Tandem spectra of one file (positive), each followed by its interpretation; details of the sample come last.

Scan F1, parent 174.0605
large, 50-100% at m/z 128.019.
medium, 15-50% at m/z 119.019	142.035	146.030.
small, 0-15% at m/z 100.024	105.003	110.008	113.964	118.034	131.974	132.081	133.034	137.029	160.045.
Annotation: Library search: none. Formula: undetermined. Losses from the precursor: C2H4 to 146.030, CH4O to 142.035, C2H6O to 128.019. Retention time: 24.3 min.

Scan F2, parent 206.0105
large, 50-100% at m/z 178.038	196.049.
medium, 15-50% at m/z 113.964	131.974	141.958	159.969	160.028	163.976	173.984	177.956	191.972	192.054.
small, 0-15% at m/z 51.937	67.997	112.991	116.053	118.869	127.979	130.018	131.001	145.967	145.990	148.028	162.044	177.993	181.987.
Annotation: Likely iron adduct ion: FeC5H12NO4+. (p = 0.95). Retention time: 24.7 min.

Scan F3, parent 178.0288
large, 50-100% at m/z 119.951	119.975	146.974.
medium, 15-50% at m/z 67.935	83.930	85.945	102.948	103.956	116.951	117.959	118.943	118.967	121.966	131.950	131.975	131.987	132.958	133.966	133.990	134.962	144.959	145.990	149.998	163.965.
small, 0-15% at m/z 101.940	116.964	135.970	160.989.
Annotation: Likely inorganic or metal-containing ion. (p = 0.80). Retention time: 24.7 min.

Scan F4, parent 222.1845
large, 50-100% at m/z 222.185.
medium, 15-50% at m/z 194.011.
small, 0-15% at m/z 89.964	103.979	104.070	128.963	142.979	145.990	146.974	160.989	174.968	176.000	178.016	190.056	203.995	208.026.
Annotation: Tentative composition C14H24NO+. Retention time: 24.8 min.

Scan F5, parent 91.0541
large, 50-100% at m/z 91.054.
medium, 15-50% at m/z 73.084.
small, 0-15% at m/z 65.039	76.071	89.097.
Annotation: Tentative composition C7H7+. This scan alone may not settle the call. Retention time: 25.4 min.

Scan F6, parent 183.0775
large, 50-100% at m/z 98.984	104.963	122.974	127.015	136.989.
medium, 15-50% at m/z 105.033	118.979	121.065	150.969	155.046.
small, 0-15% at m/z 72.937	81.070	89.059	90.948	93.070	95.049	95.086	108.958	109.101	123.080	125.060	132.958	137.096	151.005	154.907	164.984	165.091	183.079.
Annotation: Composition C6H16O4P+; not identified further. Much of the strong signal is not assigned to this ion. Retention time: 25.5 min.

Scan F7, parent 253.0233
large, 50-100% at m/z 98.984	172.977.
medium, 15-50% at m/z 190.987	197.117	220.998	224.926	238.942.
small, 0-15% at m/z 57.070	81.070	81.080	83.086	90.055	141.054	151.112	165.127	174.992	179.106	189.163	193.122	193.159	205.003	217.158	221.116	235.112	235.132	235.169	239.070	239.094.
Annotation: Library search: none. Formula: undetermined. Losses from the precursor: CH4O to 220.998. Low-mass fragments fit 90.055 C3H8NO2+. Retention time: 25.7 min.

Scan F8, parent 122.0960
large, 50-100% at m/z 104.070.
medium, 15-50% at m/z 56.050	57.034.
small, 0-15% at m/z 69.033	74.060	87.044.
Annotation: Composition C8H12N+; not identified further. Retention time: 25.9 min.

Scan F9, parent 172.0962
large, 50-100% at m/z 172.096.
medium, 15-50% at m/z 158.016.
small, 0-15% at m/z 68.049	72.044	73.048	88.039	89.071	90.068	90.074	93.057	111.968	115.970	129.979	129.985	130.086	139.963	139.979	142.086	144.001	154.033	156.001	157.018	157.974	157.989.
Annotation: Tentative composition C8H14NO3+. May be an in-source fragment. Retention time: 25.9 min.

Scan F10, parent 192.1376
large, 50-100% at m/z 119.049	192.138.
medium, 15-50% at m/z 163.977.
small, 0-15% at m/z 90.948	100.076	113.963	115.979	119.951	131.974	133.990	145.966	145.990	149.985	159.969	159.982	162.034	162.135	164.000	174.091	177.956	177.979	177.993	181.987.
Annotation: Composition C12H18NO+; not identified further. Retention time: 26.0 min.

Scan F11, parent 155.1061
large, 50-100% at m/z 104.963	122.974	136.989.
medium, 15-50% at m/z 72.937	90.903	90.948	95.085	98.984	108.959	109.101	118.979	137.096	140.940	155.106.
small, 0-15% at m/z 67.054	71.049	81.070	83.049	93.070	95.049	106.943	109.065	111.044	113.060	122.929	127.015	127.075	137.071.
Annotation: Tentative composition C9H15O2+. May be an in-source fragment. Much of the strong signal is not assigned to this ion. Retention time: 26.1 min.

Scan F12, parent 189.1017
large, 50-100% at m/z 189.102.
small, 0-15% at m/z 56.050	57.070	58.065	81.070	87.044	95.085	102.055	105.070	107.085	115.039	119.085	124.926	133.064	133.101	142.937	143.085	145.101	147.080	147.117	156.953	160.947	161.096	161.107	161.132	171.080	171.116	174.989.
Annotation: Tentative composition C11H13N2O+. The call may need more than this one scan. Retention time: 26.1 min.

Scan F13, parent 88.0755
large, 50-100% at m/z 88.076 [C4H10NO+ precursor].
medium, 15-50% at m/z 70.065 [C4H8N+].
small, 0-15% at m/z 58.065 [C3H8N+]	60.044	60.081 [C3H10N+].
Annotation: C4H10NO+; most likely C4H9NO as [M+H]+. No structure assigned. (p = 0.79). Retention time: 26.3 min.

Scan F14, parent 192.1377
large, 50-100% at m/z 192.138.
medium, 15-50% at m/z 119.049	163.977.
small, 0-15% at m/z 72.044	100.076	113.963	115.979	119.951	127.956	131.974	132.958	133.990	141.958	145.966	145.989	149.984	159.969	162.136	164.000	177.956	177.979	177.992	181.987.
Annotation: Composition C12H18NO+; not identified further. Retention time: 26.6 min.

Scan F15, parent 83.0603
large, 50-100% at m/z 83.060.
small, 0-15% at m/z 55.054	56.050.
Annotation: C4H7N2+; most likely C4H6N2 as [M+H]+. No structure assigned. Retention time: 26.9 min.

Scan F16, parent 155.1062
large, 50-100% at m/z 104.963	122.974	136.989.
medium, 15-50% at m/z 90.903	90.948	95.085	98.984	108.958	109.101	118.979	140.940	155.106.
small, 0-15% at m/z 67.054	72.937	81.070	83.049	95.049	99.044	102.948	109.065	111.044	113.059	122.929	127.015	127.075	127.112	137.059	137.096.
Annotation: C9H15O2+; most likely C9H14O2 as [M+H]+. No structure assigned. Much of the strong signal is not assigned to this ion. Retention time: 26.9 min.

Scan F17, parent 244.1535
large, 50-100% at m/z 79.015	89.060 [C4H9O2+]	121.065 [C8H9O+]	165.091 [C10H13O2+]	195.966.
medium, 15-50% at m/z 133.086 [C6H13O3+]	140.924	158.935	225.977	227.127 [C12H19O4+].
small, 0-15% at m/z 65.912	67.080	93.070 [C7H9+]	95.049 [C6H7O+]	126.052	139.075 [C8H11O2+]	147.080 [C10H11O+]	167.972	170.054	210.157	211.167	211.977	212.058	215.992	228.144	229.987.
Annotation: Tentative composition C12H22NO4+. This ion alone may not settle the call. (p = 0.78). Retention time: 27.2 min.

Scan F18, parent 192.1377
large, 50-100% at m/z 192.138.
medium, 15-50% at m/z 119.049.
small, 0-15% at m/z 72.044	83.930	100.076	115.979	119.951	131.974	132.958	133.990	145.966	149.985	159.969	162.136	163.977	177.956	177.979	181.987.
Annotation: Composition C12H18NO+; not identified further. Retention time: 27.2 min.

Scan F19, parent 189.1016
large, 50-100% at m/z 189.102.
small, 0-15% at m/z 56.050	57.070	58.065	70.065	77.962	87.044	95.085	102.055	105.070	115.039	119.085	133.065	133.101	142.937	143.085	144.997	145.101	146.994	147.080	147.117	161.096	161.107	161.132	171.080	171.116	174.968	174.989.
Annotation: Tentative composition C11H13N2O+. The call may need more than this one scan. Retention time: 27.8 min.

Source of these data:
Acquired on: Q Exactive HF
Preparation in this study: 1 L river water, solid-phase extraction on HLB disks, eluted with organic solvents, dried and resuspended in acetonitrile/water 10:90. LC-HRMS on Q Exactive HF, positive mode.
Method: LC-HRMS Q Exactive HF, positive mode
Extract: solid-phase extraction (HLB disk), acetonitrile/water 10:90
Material: river surface water
Setting: river, Luxembourg monitoring
Data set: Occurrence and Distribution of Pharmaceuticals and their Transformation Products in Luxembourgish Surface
